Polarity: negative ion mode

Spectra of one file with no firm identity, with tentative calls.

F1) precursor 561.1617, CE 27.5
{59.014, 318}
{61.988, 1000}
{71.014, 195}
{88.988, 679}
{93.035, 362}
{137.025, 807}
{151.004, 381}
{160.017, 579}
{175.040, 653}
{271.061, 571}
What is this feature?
Small ions: 93.035 C6H5O-, 71.014 C3H3O2-, 59.014 C2H3O2-. Commonly read as 93.035 (phenolate), though other structures fit. Candidate ion formulas, none certain: C28H25N4O9- (100% of fragment height). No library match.

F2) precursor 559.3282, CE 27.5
{59.013, 253}
{61.987, 85}
{337.239, 73} "C20H33O4-"
{455.317, 369} "C29H43O4-"
{456.320, 92}
{467.317, 255} "C30H43O4- (C2H4O4 lost)"
{487.342, 1000} "C30H47O5- (C2O3 lost)"
{488.346, 181}
{499.306, 330} "C30H43O6- (C2H4O2 lost)"
{559.328, 572} "C32H47O8- precursor"
What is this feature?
Ion formula probably C32H47O8-. Estimated probability 0.80.

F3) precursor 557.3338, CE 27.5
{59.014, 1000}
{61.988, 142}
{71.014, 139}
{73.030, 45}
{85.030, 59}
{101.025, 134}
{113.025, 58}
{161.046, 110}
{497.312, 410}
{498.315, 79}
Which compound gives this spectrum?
Small ions: 161.046 C6H9O5-, 113.025 C5H5O3-, 101.025 C4H5O3-, 85.030 C4H5O2-, 71.014 C3H3O2-, 59.014 C2H3O2-. Candidate ion formulas, none certain: C30H45N4O6- (93% of fragment height); C29H49O10- (86% of fragment height). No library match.

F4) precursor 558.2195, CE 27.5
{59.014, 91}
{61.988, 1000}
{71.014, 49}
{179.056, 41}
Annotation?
Candidate ion formulas, none certain: C25H36NO13- (97% of fragment height); C26H40NO8S2- (97% of fragment height). Under C25H36NO13-: fragments: 179.056 C6H11O6-, 71.014 C3H3O2-, 59.014 C2H3O2-. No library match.

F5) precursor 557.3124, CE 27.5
{59.014, 134} "C2H3O2-"
{61.988, 67}
{83.050, 170} "C5H7O-"
{369.243, 41} "C24H33O3-"
{453.301, 310} "C29H41O4-"
{454.304, 62}
{497.290, 134} "C30H41O6- (C2H4O2 lost)"
{513.322, 193} "C31H45O6- (CO2 lost)"
{514.324, 38}
{557.312, 1000} "C32H45O8- precursor"
Annotation?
Ion formula probably C32H45O8-. Estimated probability 0.83.

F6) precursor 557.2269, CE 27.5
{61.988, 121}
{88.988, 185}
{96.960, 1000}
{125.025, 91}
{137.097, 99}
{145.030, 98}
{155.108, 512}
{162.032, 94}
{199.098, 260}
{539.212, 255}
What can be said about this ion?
Small ions: 155.108 C9H15O2-, 137.097 C9H13O-, 125.025 C6H5O3-. Candidate ion formulas, none certain: C23H41O13S- (85% of fragment height). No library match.

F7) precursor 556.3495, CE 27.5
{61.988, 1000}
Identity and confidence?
Candidate ion formulas, none certain: C29H50NO9- (70% of fragment height). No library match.

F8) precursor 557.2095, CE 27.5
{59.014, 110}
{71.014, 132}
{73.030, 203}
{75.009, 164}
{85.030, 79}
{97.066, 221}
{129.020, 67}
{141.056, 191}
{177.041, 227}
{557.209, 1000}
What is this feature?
Candidate ion formulas, none certain: C22H37O16- (97% of fragment height); C23H33N4O12- (100% of fragment height). Under C22H37O16-: fragment formulas: 177.041 C6H9O6-, 141.056 C7H9O3-, 129.020 C5H5O4-, 97.066 C6H9O-, 85.030 C4H5O2-, 75.009 C2H3O3-, 73.030 C3H5O2-, 71.014 C3H3O2-, 59.014 C2H3O2-. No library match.

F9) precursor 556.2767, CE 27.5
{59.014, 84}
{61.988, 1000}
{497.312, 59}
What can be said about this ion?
Small ions: 59.014 C2H3O2-. Candidate ion formulas, none certain: C27H42NO11- (89% of fragment height). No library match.

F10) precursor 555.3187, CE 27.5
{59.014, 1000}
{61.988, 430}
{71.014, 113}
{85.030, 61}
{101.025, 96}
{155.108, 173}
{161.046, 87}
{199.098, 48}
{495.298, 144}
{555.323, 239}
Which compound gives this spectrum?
Mass differences fit C2H4O2 to 495.298. Small ions: 161.046 C6H9O5-, 155.108 C9H15O2-, 101.025 C4H5O3-, 85.030 C4H5O2-, 71.014 C3H3O2-, 59.014 C2H3O2-. Candidate ion formulas, none certain: C30H43N4O6- (94% of fragment height). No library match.

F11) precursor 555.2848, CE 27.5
{71.014, 64} "C3H3O2-"
{78.986, 57} "CH3O2S-"
{79.957, 88}
{80.965, 616} "HO3S-"
{94.981, 142} "CH3O3S-"
{148.992, 51} "C4H5O4S-"
{152.986, 58} "C3H5O5S-"
{164.986, 109} "C4H5O5S-"
{225.008, 164} "C6H9O7S-"
{555.285, 1000} "C25H47O11S- precursor"
Annotation?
Tentatively the lipid SQMG 16:0 (C25H48O11S, [M-H]-). Estimated probability 0.62.

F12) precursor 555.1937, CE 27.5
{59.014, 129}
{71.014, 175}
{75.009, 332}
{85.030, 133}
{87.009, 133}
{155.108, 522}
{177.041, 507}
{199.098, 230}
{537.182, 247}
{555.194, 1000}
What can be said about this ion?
Candidate ion formulas, none certain: C22H35O16- (100% of fragment height); C23H31N4O12- (93% of fragment height). Under C22H35O16-: assigned ions: 537.182 C22H33O15-, 199.098 C10H15O4-, 177.041 C6H9O6-, 155.108 C9H15O2-, 87.009 C3H3O3-, 85.030 C4H5O2-, 75.009 C2H3O3-, 71.014 C3H3O2-, 59.014 C2H3O2-. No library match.

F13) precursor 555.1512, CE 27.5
{59.014, 111} "C2H3O2-"
{96.960, 531}
{121.030, 221} "C7H5O2-"
{125.025, 1000} "C6H5O3-"
{137.025, 205} "C7H5O3-"
{145.030, 295} "C9H5O2-"
{149.024, 106} "C8H5O3-"
{243.066, 323} "C14H11O4-"
{271.061, 982} "C15H11O5-"
{393.098, 395} "C22H17O7-"
What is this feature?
Ion formula probably C28H27O12-. Estimated probability 0.71.

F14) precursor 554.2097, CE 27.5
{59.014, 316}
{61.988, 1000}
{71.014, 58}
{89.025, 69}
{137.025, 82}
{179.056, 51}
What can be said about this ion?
Candidate ion formulas, none certain: C22H36NO15- (91% of fragment height). Under C22H36NO15-: main product ions: 179.056 C6H11O6-, 137.025 C7H5O3-, 89.025 C3H5O3-, 71.014 C3H3O2-, 59.014 C2H3O2-. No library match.

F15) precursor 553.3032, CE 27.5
{59.014, 1000} "C2H3O2-"
{71.014, 91} "C3H3O2-"
{89.024, 143} "C3H5O3-"
{101.025, 56} "C4H5O3-"
{119.035, 56} "C4H7O4-"
{179.056, 46} "C6H11O6-"
What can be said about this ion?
Ion formula probably C29H45O10-. Estimated probability 0.51.

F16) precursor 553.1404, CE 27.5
{60.993, 144} "CHO3-"
{61.988, 61}
{88.988, 1000} "C2HO4-"
Identity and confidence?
Ion formula probably C21H29O17-. Estimated probability 0.58.

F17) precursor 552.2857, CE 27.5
{59.014, 86} "C2H3O2-"
{61.988, 174}
{78.959, 329}
{224.069, 127}
{253.217, 237} "C16H29O2-"
{277.217, 1000} "C18H29O2-"
{278.220, 128}
{478.293, 84}
{502.294, 923}
{503.297, 174}
Annotation?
Ion formula probably C26H48ClNO7P-. Estimated probability 0.81.

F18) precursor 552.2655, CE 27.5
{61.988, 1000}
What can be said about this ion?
Candidate ion formulas, none certain: C28H44NO6P2- (100% of fragment height). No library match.

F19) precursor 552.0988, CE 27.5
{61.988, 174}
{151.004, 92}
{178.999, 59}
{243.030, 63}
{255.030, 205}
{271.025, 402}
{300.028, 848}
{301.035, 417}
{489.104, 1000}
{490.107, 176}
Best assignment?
Candidate ion formulas, none certain: C15H28N3O15P2- (100% of fragment height). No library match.

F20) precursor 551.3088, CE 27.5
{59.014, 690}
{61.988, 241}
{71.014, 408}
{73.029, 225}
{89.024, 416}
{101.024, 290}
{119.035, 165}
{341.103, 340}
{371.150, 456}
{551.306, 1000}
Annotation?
Small ions: 119.035 C4H7O4-, 101.024 C4H5O3-, 89.024 C3H5O3-, 73.029 C3H5O2-, 71.014 C3H3O2-, 59.014 C2H3O2-. Commonly read as 89.024 (lactate), though other structures fit. No confident formula. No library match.

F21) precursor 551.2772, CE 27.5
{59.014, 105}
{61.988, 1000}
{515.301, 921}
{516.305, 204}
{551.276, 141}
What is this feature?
Mass differences fit HCl to 515.301. Small ions: 59.014 C2H3O2-. No confident formula. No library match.

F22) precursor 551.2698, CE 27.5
{59.014, 964} "C2H3O2-"
{61.988, 1000}
{71.014, 759} "C3H3O2-"
{85.030, 223} "C4H5O2-"
{89.024, 604} "C3H5O3-"
{101.025, 597} "C4H5O3-"
{113.025, 315} "C5H5O3-"
{161.046, 302} "C6H9O5-"
{179.056, 477} "C6H11O6-"
{491.250, 818} "C23H39O11- (C2H4O2 lost)"
Identity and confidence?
The ion is C25H43O13-. Estimated probability 0.98.

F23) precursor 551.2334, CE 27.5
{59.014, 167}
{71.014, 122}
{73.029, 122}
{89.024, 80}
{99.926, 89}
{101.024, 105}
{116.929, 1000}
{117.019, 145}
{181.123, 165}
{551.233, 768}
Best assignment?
Small ions: 117.019 C4H5O4-, 101.024 C4H5O3-, 89.024 C3H5O3-, 73.029 C3H5O2-, 71.014 C3H3O2-, 59.014 C2H3O2-. No confident formula. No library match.

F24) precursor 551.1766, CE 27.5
{61.988, 56}
{71.014, 101} "C3H3O2-"
{91.019, 418}
{109.030, 623} "C6H5O2-"
{135.009, 1000}
{137.025, 151} "C7H5O3-"
{153.020, 611} "C7H5O4-"
{315.072, 96} "C13H15O9-"
{443.119, 843} "C19H23O12-"
{444.123, 114}
Annotation?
Ion C26H31O13-, likely [M-H]- of C26H32O13; structure open. Estimated probability 0.98.
Ranked candidates for C26H32O13 [M-H]-: benzyl 2-neohesperidosyloxy-6-hydroxybenzoate, CC1OC(OC2C(Oc3cccc(O)c3C(=O)OCc3ccccc3)OC(CO)C(O)C2O)C(O)C(O)C1O, p=24%; something else, p=76%

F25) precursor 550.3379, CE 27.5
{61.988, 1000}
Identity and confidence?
Ion formula probably C30H48NO8-. Estimated probability 0.83.

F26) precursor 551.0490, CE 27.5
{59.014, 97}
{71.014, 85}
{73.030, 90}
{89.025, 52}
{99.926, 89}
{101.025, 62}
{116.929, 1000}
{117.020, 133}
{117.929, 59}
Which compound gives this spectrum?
Small ions: 117.020 C4H5O4-, 101.025 C4H5O3-, 89.025 C3H5O3-, 73.030 C3H5O2-, 71.014 C3H3O2-, 59.014 C2H3O2-. No confident formula. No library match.

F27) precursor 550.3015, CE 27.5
{59.014, 181} "C2H3O2-"
{61.988, 1000}
Annotation?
Ion formula probably C29H44NO9-. Estimated probability 0.68.

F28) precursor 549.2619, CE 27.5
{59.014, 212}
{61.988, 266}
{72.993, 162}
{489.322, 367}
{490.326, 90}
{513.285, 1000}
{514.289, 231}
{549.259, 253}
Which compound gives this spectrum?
Mass differences fit HCl to 513.285. Small ions: 72.993 C2HO3-, 59.014 C2H3O2-. No confident formula. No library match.

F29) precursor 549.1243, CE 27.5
{151.041, 46} "C8H7O3-"
{227.035, 379} "C13H7O4-"
{255.030, 716}
{256.035, 98}
{284.032, 1000} "C15H8O6-•"
{285.039, 263}
{387.145, 71} "C21H23O7-"
{549.125, 880} "C25H25O14- precursor"
Which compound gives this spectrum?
[M-H]- of C25H26O14; a weak lead is O=c1c(OC2OC(CO)C(O)C2OC2OCC(O)C(O)C2O)c(-c2ccc(O)cc2)oc2cc(O)cc(O)c12 or something close to it. Likely class: Flavonoids. Estimated probability 0.53.
Ranked candidates for C25H26O14 [M-H]-: O=c1c(OC2OC(CO)C(O)C2OC2OCC(O)C(O)C2O)c(-c2ccc(O)cc2)oc2cc(O)cc(O)c12, p=35%; something else, p=65%

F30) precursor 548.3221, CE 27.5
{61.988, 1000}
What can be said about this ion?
Ion formula probably C30H46NO8-. Estimated probability 0.89.

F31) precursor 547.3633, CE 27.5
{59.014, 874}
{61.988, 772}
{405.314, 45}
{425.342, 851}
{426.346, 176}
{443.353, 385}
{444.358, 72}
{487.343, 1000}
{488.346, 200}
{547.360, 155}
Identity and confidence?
Mass differences fit C2H4O2 to 487.343. Small ions: 59.014 C2H3O2-. No confident formula. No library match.

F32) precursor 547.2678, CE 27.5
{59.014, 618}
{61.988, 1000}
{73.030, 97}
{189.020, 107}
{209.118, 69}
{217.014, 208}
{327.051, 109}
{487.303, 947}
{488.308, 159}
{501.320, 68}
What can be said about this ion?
Small ions: 73.030 C3H5O2-, 59.014 C2H3O2-. Candidate ion formulas, none certain: C25H43N2O9S- (85% of fragment height). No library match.

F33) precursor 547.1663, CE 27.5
{61.988, 57}
{71.014, 80} "C3H3O2-"
{85.030, 57} "C4H5O2-"
{87.009, 74} "C3H3O3-"
{96.970, 70}
{115.004, 151} "C4H3O4-"
{174.017, 225} "C6H6O6-•"
{175.025, 120} "C6H7O6-"
{223.061, 85} "C11H11O5-"
{547.166, 1000} "C23H31O15- precursor"
Best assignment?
Ion formula probably C23H31O15-. Estimated probability 0.77.

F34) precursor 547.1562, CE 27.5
{59.014, 145} "C2H3O2-"
{61.988, 90}
{71.014, 218} "C3H3O2-"
{87.009, 303} "C3H3O3-"
{115.004, 587} "C4H3O4-"
{139.004, 155}
{157.014, 274} "C6H5O5-"
{175.025, 1000} "C6H7O6-"
{371.125, 100} "C19H19N2O6-"
{485.157, 101} "C24H25N2O9- (CH2O3 lost)"
What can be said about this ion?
Ion formula probably C25H27N2O12-. Estimated probability 0.71.
